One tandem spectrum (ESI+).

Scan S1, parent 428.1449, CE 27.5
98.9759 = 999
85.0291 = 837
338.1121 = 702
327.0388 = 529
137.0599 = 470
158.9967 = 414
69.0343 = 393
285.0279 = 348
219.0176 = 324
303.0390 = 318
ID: Small ions: 85.0291 C4H5O2+.

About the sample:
Species named by the depositors: Forsythia viridissima
Mass spectrometer: Q Exactive
Study: Reference metabolome of Forsythia viridissima, several tissues, redundant spectra removed
